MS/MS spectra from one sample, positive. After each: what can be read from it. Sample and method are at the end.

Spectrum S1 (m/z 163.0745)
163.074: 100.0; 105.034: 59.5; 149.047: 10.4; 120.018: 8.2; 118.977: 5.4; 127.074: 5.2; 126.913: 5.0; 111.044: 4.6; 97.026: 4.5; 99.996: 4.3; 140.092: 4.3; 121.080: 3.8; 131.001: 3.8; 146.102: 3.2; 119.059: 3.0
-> The ion is C10H11O2+. This scan alone may not settle the call. Estimated probability 0.95. Eluted at 0.6 min.
Peak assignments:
m/z 163.074 precursor
m/z 111.044 C6H7O2+
m/z 105.034 C7H5O+
Structure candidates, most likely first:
Benzoylacetone, CC(=O)CC(=O)c1ccccc1 as [M+H]+, p=35%
Allyl benzoate, C=CCOC(=O)c1ccccc1 as [M+H]+, p=18%
3-hydroxypropyl benzoate, O=C(OCCCO)c1ccccc1 as [M+H-H2O]+, p=5%
something else, p=42%

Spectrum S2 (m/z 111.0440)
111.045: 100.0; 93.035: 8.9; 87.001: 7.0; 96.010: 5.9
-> Likely formula C6H6O2 ([M+H]+, ion C6H7O2+). Eluted at 0.7 min.

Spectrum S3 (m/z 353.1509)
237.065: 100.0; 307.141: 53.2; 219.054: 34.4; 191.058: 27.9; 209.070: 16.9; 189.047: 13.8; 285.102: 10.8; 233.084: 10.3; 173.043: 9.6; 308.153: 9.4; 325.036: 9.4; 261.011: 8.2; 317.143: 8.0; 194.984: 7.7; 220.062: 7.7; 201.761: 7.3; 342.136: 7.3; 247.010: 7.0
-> Likely formula C20H20N2O4 ([M+H]+, ion C20H21N2O4+). This scan alone may not settle the call. Estimated probability 0.74. Eluted at 0.7 min.
Peak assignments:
m/z 285.102 C19H13N2O+
m/z 237.065 C14H9N2O2+
m/z 233.084 C16H11NO+•
m/z 209.070 C13H9N2O+
m/z 191.058 C10H9NO3+•
Structure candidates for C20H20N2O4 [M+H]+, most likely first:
CCOC(=O)CC1CC(C(=O)OCC)=C(c2ccccc2)C1(C#N)C#N, p=11%
something else, p=89%

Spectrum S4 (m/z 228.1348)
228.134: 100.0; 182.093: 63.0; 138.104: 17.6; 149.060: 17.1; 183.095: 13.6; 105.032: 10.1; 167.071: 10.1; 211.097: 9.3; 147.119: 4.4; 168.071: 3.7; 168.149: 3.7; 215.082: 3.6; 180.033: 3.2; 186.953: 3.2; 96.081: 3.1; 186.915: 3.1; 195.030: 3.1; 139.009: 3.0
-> Mass differences fit C2H6O to 182.093. Small ions: 167.071 C9H11O3+. Candidate ion formulas, none certain: C10H18N3O3+ (50% of fragment height). Eluted at 0.8 min.

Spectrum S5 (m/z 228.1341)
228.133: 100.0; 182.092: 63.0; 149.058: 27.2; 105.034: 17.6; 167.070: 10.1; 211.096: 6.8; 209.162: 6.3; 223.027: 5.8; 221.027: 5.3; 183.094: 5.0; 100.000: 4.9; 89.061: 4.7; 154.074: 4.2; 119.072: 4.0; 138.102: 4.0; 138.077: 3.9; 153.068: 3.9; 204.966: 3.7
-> Tentative composition C10H18N3O3+. This spectrum alone may not be enough to confirm it. Estimated probability 0.72. Eluted at 0.8 min.
Peak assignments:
m/z 228.133 precursor
m/z 182.092 C8H12N3O2+
m/z 167.070 C9H11O3+
m/z 149.058 C7H7N3O+•
m/z 138.102 C7H12N3+
m/z 105.034 C7H5O+
m/z 89.061 C4H9O2+

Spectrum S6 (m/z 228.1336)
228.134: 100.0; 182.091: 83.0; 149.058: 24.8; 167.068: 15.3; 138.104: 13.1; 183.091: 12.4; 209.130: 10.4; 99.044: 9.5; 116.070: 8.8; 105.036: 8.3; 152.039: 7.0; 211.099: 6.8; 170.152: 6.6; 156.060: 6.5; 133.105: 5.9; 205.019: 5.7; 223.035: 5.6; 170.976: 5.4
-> Mass differences fit C2H6O to 182.091. Small ions: 116.070 C5H10NO2+, 99.044 C5H7O2+. Eluted at 0.8 min.

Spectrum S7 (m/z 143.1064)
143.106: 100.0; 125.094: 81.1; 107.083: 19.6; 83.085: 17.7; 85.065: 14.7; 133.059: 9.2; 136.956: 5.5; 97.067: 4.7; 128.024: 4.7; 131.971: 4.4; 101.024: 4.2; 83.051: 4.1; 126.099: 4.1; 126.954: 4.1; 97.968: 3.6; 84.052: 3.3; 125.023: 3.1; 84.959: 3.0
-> The ion is C8H15O2+. This scan alone may not settle the call. Eluted at 0.9 min.

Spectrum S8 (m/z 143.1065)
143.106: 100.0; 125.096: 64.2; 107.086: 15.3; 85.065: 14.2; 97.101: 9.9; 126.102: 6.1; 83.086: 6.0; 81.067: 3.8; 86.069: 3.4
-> Likely formula C8H14O2 ([M+H]+, ion C8H15O2+). Estimated probability 0.77. Eluted at 0.9 min.
Peak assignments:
m/z 143.106 precursor
m/z 125.096 C8H13O+
m/z 107.086 C8H11+
m/z 97.101 C7H13+
m/z 85.065 C5H9O+
m/z 83.086 C6H11+

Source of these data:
Source: Homo sapiens
Mass spectrometer: maXis
Sample metadata: material: feces
Study: Danone fermentation study
MassIVE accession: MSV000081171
